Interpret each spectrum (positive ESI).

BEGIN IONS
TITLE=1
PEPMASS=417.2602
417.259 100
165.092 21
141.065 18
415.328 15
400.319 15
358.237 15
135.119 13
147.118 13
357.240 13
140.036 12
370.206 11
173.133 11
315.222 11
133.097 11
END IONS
Tentative composition C25H37O5+. This scan alone may not settle the call. It comes off at 9.0 min.

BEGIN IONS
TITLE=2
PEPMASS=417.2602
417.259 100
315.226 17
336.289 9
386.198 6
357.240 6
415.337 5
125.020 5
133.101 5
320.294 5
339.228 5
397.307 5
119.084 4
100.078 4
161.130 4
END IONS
Tentative composition C25H37O5+. This scan alone may not settle the call. It comes off at 9.1 min.

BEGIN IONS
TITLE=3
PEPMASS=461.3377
461.338 100 C27H45N2O4+ (precursor)
141.066 72 C6H9N2O2+
142.068 6
95.060 1
123.055 1
95.085 1
END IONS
Tentative composition C27H45N2O4+. This scan alone may not settle the call. It comes off at 9.1 min.

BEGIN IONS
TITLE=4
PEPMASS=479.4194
201.159 100 C10H21N2O2+
165.091 73 C10H13O2+
142.122 17 C8H16NO+
128.107 15 C7H14NO+
202.163 12
202.107 12
166.094 10
159.148 8 C8H19N2O+
479.415 5
419.276 5
144.081 5 C10H10N+
160.094 5
142.086 5 C7H12NO2+
348.290 5 C22H38NO2+
END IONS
Tentative composition C29H55N2O3+. This scan alone may not settle the call. It comes off at 9.2 min.

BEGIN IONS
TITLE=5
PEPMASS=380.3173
102.055 100 C4H8NO2+
320.295 35 C21H38NO+ (C2H4O2 lost)
95.085 20 C7H11+
303.266 16 C21H35O+ (C2H7NO2 lost)
133.101 16 C10H13+
131.085 15 C10H11+
105.072 14 C8H9+
109.101 14 C8H13+
107.086 13 C8H11+
135.117 13 C10H15+
161.131 13 C12H17+
263.235 12 C18H31O+
149.132 11 C11H17+
147.116 11 C11H15+
END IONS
Ion C23H42NO3+, likely [M+H]+ of C23H41NO3; structure open. It comes off at 9.3 min.

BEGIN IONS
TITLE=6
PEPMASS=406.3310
406.331 100 C25H44NO3+ (precursor)
404.353 38
364.318 28 C23H42NO2+ (C2H2O lost)
346.309 28 C23H40NO+ (C2H4O2 lost)
123.082 23 C8H11O+
159.120 22
132.066 22 C5H10NO3+
128.071 21 C6H10NO2+
303.268 20 C21H35O+
145.103 20 C11H13+
133.101 16 C10H13+
109.103 16 C8H13+
304.276 15
175.146 14 C13H19+
END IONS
Tentative composition C25H44NO3+. It comes off at 9.3 min.
Structure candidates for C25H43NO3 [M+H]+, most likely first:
- 30% Minaxolone, CCOC1CC2(C)C(CCC3C4CCC(C(C)=O)C4(C)CC(N(C)C)C32)CC1O
- 70% other

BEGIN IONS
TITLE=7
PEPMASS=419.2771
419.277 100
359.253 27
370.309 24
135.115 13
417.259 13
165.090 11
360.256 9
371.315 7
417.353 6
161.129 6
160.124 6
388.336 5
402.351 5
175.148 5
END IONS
Tentative composition C25H39O5+. This scan alone may not settle the call. It comes off at 9.3 min.

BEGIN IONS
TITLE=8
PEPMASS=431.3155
271.205 100 C19H27O+
253.195 84 C19H25+
273.221 43 C19H29O+
157.101 33 C12H13+
147.116 28 C11H15+
272.207 26
255.211 25 C19H27+
413.308 23 C27H41O3+ (H2O lost)
159.117 20 C12H15+
269.191 19 C19H25O+
175.111 17 C12H15O+
133.101 16 C10H13+
173.132 15 C13H17+
145.101 14 C11H13+
END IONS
Ion C27H43O4+, likely [M+H]+ of C27H42O4; structure open. This scan alone may not settle the call. It comes off at 9.4 min.
Structure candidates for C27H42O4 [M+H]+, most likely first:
- 4% Isonarthogenin, CC1C2C(CC3C4CC=C5CC(O)CCC5(C)C4CCC32C)OC12CCC(CO)CO2
- 4% CC1C2C(CC3C4CCC5CC(O)CCC5(C)C4C=CC32C)OC12CCC(C)(O)CO2
- 3% CC(C=O)CCC1(O)OC2CC3C4CC=C5CC(O)CCC5(C)C4CCC3(C)C2C1C
- 3% Nuatigenin, CC1C2C(CC3C4CC=C5CC(O)CCC5(C)C4CCC32C)OC12CCC(C)(CO)O2
- 3% CC(CCC1OC2CC3C4CC=C5CC(O)CCC5(C)C4CCC3(C)C2C1C)C(=O)O
- 83% other

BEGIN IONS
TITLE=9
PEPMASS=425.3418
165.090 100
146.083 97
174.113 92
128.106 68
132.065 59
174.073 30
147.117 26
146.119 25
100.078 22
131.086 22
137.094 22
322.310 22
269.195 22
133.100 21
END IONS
Tentative composition C29H45O2+. This scan alone may not settle the call. Some main peaks are unassigned, so the spectrum may be mixed. It comes off at 9.4 min.

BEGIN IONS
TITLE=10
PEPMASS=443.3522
165.091 100 C10H13O2+
441.350 24
203.106 18 C13H15O2+
205.122 18 C13H17O2+
166.092 17
147.115 17 C11H15+
382.312 16
149.094 14
255.208 14 C19H27+
177.129 14 C12H17O+
151.077 12 C9H11O2+
133.103 11
191.107 11 C12H15O2+
189.129 11 C13H17O+
END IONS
Tentative composition C29H47O3+. It comes off at 9.5 min.

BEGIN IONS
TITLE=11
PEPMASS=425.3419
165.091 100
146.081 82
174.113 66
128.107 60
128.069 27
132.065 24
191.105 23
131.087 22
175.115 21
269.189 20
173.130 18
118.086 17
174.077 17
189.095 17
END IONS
Tentative composition C29H45O2+. This scan alone may not settle the call. Some main peaks are unassigned, so the spectrum may be mixed. It comes off at 9.5 min.

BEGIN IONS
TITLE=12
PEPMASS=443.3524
165.091 100 C10H13O2+
384.328 26
166.093 25
366.320 25
203.106 22 C13H15O2+
149.095 21 C10H13O+
441.349 18
231.136 16 C15H19O2+
161.133 14 C12H17+
426.337 13
251.188 13
385.328 13
137.136 12
189.093 12
END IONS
Tentative composition C29H47O3+. It comes off at 9.5 min.

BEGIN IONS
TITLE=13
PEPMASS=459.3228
459.322 100 C27H43N2O4+ (precursor)
139.050 76 C6H7N2O2+
165.091 22 C10H13O2+
180.102 22 C10H14NO2+
121.065 17 C8H9O+
142.098 12
121.040 11 C6H5N2O+
140.054 9
141.065 9 C6H9N2O2+
441.313 7 C27H41N2O3+ (H2O lost)
442.326 4
109.101 4 C8H13+
140.085 4
205.124 4 C13H17O2+
END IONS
Tentative composition C27H43N2O4+. This scan alone may not settle the call. It comes off at 9.5 min.
Structure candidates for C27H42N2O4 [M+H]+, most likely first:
- 11% COCC12CCC(C)(O)CC1CCC1C3CCC(C(=O)Cn4cc(OC)cn4)C3(C)CCC12
- 7% COCC1(O)CCC2(C)C(CCC3C2CCC2(C)C(C(=O)Cn4cc(OC)cn4)CCC32)C1
- 82% other

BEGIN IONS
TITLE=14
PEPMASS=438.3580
160.098 100 C7H14NO3+
114.091 56 C6H12NO+
118.050 14 C4H8NO3+
142.088 14 C7H12NO2+
160.061 13 C6H10NO4+
132.102 7 C6H14NO2+
161.101 7
158.081 6 C7H12NO3+
392.351 6 C25H46NO2+ (CH2O2 lost)
149.132 5 C11H17+
141.065 4
143.090 4
436.345 3
393.352 3
END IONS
Ion C26H48NO4+, likely [M+H]+ of C26H47NO4; structure open. It comes off at 9.6 min.

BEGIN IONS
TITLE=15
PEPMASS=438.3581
160.098 100 C7H14NO3+
114.091 51 C6H12NO+
132.102 13 C6H14NO2+
142.086 10 C7H12NO2+
161.100 9
115.096 5
118.051 5 C4H8NO3+
438.357 4 C26H48NO4+ (precursor)
392.357 4
133.107 4
101.059 2
131.085 2
146.085 2
165.090 2
END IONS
Ion C26H48NO4+, likely [M+H]+ of C26H47NO4; structure open. It comes off at 9.6 min.

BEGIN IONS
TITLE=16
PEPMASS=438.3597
160.098 100 C7H14NO3+
114.092 55 C6H12NO+
161.100 11
132.103 9 C6H14NO2+
115.095 4
392.353 4
142.087 3
438.360 2 C26H48NO4+ (precursor)
133.106 2
393.357 2
162.101 1
146.080 1
94.065 1
160.060 1
END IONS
Ion C26H48NO4+, likely [M+H]+ of C26H47NO4; structure open. It comes off at 9.7 min.

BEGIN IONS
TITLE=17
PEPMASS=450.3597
174.113 100 C8H16NO3+
128.108 54 C7H14NO+
174.077 14 C7H12NO4+
146.118 13 C7H16NO2+
132.066 9 C5H10NO3+
118.051 7 C4H8NO3+
175.115 7
129.111 5
255.213 3
175.080 2
273.221 2
256.219 2
406.373 1
147.121 1
END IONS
Tentative composition C27H48NO4+. It comes off at 9.7 min.

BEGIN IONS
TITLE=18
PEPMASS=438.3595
160.098 100 C7H14NO3+
114.092 57 C6H12NO+
132.103 14 C6H14NO2+
161.101 10
392.352 4
115.096 3
438.355 3 C26H48NO4+ (precursor)
133.106 2
334.276 2
160.065 2
94.065 1
95.088 1
149.097 1
164.108 1
END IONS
Ion C26H48NO4+, likely [M+H]+ of C26H47NO4; structure open. Likely class: Carboxylic acids and derivatives. It comes off at 9.7 min.

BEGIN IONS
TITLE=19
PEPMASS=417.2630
417.262 100 C25H37O5+ (precursor)
315.231 17 C21H31O2+
339.230 10 C23H31O2+ (C2H6O3 lost)
357.241 8 C23H33O3+ (C2H4O2 lost)
415.246 5
356.293 4
165.092 4 C10H13O2+
109.101 4 C8H13+
199.147 4 C15H19+
383.356 4
253.199 4
175.148 4 C13H19+
358.246 4
145.101 4 C11H13+
END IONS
Tentative composition C25H37O5+. It comes off at 9.7 min.
Structure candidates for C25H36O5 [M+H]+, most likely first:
- 16% CC(=O)OC1CCC2(C)C(CCC3C2CCC2(C)C(C4=CCOC4=O)CCC32O)C1
- 5% Digitoxigenin acetate, CC(=O)OC1CCC2(C)C(CCC3C2CCC2(C)C(C4=CC(=O)OC4)CCC32O)C1
- 5% CC(=O)OC1CCC2(C)C(CCC3C2CCC2(C)C3CCC2(O)C2=CC(=O)OC2)C1
- 5% CC(=O)OC1CCC2(C)C(CCC3C2CCC2(C)C4CCC32OC2OC(=O)CC24)C1
- 69% other

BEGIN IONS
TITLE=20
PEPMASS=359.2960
135.117 100 C10H15+
149.134 89 C11H17+
107.086 66 C8H11+
121.102 65 C9H13+
163.149 49 C12H19+
359.298 48 C24H39O2+ (precursor)
109.102 41 C8H13+
93.071 38 C7H9+
147.118 37 C11H15+
189.164 34 C14H21+
177.127 31 C12H17O+
133.100 30 C10H13+
195.139 29 C12H19O2+
177.162 28
END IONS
Tentatively Lithocholic acid, CC(CCC(=O)O)C1CCC2C3CCC4CC(O)CCC4(C)C3CCC12C (C24H40O3, [M+H-H2O]+). Likely class: Steroids and steroid derivatives. It comes off at 9.7 min.
Structure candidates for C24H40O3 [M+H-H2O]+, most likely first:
- 58% Lithocholic acid, CC(CCC(=O)O)C1CCC2C3CCC4CC(O)CCC4(C)C3CCC12C
- 4% CC(CCC(=O)O)C1CCC2C3CCC4CCCC(O)C4(C)C3CCC12C
- 3% 7alpha-Hydroxy-5beta-cholan-24-oic Acid, CC(CCC(=O)O)C1CCC2C3C(O)CC4CCCCC4(C)C3CCC12C
- 35% other

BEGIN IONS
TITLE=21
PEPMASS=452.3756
174.113 100 C8H16NO3+
128.108 74 C7H14NO+
118.050 13 C4H8NO3+
175.116 13
146.118 13 C7H16NO2+
129.111 12
100.113 3
176.119 2
406.369 2
136.065 2
174.079 2
119.053 2
147.120 1
121.100 1
END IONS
Tentative composition C27H50NO4+. It comes off at 9.8 min.

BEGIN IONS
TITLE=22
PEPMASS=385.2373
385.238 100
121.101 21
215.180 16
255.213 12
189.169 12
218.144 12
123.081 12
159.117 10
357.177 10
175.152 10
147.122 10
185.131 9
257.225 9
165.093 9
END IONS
Tentative composition C24H33O4+. The call may need more than this one scan. It comes off at 9.8 min.

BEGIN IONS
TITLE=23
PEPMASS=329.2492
131.086 100 C10H11+
117.071 99 C9H9+
119.085 85 C9H11+
105.070 76 C8H9+
129.070 72 C10H9+
173.131 69 C13H17+
159.117 66 C12H15+
145.102 63 C11H13+
143.086 62 C11H11+
329.248 61 C22H33O2+ (precursor)
157.101 57 C12H13+
240.271 54
91.054 53 C7H7+
171.118 44 C13H15+
END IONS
Probably FA 22:6, C22H32O2, as [M+H]+. It comes off at 9.9 min.

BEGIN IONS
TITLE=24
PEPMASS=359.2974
135.118 100 C10H15+
149.133 86 C11H17+
109.102 57 C8H13+
121.102 53 C9H13+
107.086 52 C8H11+
163.149 47 C12H19+
359.296 41 C24H39O2+ (precursor)
195.138 33 C12H19O2+
147.118 31 C11H15+
133.102 29 C10H13+
95.086 28 C7H11+
151.113 24 C10H15O+
189.165 24 C14H21+
161.133 24 C12H17+
END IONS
Tentatively Lithocholic acid, CC(CCC(=O)O)C1CCC2C3CCC4CC(O)CCC4(C)C3CCC12C (C24H40O3, [M+H-H2O]+). It comes off at 9.9 min.
Structure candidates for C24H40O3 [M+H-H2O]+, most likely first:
- 59% Lithocholic acid, CC(CCC(=O)O)C1CCC2C3CCC4CC(O)CCC4(C)C3CCC12C
- 4% CC(CCC(=O)O)C1CCC2C3CCC4CCCC(O)C4(C)C3CCC12C
- 3% 7alpha-Hydroxy-5beta-cholan-24-oic Acid, CC(CCC(=O)O)C1CCC2C3C(O)CC4CCCCC4(C)C3CCC12C
- 34% other

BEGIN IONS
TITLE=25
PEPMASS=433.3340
255.212 100 C19H27+
273.223 81 C19H29O+
256.216 20
415.322 19 C27H43O3+ (H2O lost)
161.134 16 C12H17+
147.118 15 C11H15+
274.226 14
173.133 10 C13H17+
159.118 8 C12H15+
433.333 6 C27H45O4+ (precursor)
271.207 6 C19H27O+
145.102 5 C11H13+
357.279 5 C24H37O2+ (C3H8O2 lost)
416.325 5
END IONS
Tentatively Barbourgenin, CC1C2C(CC3C4CCC5CC(O)CCC5(C)C4CCC32C)OC12CCC(CO)CO2 or a related isomer (C27H44O4, [M+H]+). It comes off at 9.9 min.

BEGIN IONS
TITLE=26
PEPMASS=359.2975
135.118 100 C10H15+
149.134 92 C11H17+
121.102 62 C9H13+
107.086 58 C8H11+
109.102 52 C8H13+
163.149 49 C12H19+
359.296 42 C24H39O2+ (precursor)
133.102 38 C10H13+
95.086 32 C7H11+
177.128 31 C12H17O+
195.139 30 C12H19O2+
147.118 29 C11H15+
177.164 25 C13H21+
189.165 21 C14H21+
END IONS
Tentatively Lithocholic acid, CC(CCC(=O)O)C1CCC2C3CCC4CC(O)CCC4(C)C3CCC12C (C24H40O3, [M+H-H2O]+). Likely class: Steroids and steroid derivatives. It comes off at 9.9 min.
Structure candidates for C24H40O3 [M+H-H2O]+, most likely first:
- 59% Lithocholic acid, CC(CCC(=O)O)C1CCC2C3CCC4CC(O)CCC4(C)C3CCC12C
- 4% CC(CCC(=O)O)C1CCC2C3CCC4CCCC(O)C4(C)C3CCC12C
- 3% 7alpha-Hydroxy-5beta-cholan-24-oic Acid, CC(CCC(=O)O)C1CCC2C3C(O)CC4CCCCC4(C)C3CCC12C
- 34% other

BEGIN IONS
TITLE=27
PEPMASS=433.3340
255.213 100 C19H27+
273.223 78 C19H29O+
256.215 20
147.117 16 C11H15+
161.134 16 C12H17+
415.322 14 C27H43O3+ (H2O lost)
274.226 14
159.117 10 C12H15+
173.134 7 C13H17+
433.333 7 C27H45O4+ (precursor)
145.102 6 C11H13+
357.278 5 C24H37O2+ (C3H8O2 lost)
416.326 5
199.150 5 C15H19+
END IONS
Tentatively Barbourgenin, CC1C2C(CC3C4CCC5CC(O)CCC5(C)C4CCC32C)OC12CCC(CO)CO2 or a related isomer (C27H44O4, [M+H]+). It comes off at 9.9 min.

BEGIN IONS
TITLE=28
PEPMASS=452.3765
174.114 100 C8H16NO3+
128.108 59 C7H14NO+
146.118 14 C7H16NO2+
118.051 11 C4H8NO3+
175.117 9
129.111 5
406.369 4
174.076 2
452.376 2 C27H50NO4+ (precursor)
100.113 2
160.097 2
132.065 2
176.117 2
407.377 1
END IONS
Tentative composition C27H50NO4+. It comes off at 9.9 min.

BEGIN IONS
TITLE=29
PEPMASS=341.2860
264.272 100
323.274 62 C24H35+ (H2O lost)
213.165 43 C16H21+
147.118 34 C11H15+
265.274 32
145.101 31 C11H13+
133.101 29 C10H13+
159.117 29 C12H15+
161.133 27 C12H17+
227.179 27 C17H23+
175.147 24 C13H19+
215.179 24 C16H23+
107.087 22 C8H11+
173.134 21 C13H17+
END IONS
Tentative composition C24H37O+. It comes off at 9.9 min.
Structure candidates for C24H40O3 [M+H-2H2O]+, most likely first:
- 7% CC(CCC=O)C1CCC2C3C(O)CC4CCCCC4(C)C3CC(O)C12C
- 6% CC(CCCO)C1CCC2C3CCC4CC(O)CCC4(C)C3CC(=O)C12C
- 87% other

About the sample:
Listed for the study as a whole: Homo sapiens, Rattus norvegicus
Mass spectrometer: maXis
Preparation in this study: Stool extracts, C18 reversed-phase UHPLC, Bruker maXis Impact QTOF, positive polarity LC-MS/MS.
Material: stool
Method: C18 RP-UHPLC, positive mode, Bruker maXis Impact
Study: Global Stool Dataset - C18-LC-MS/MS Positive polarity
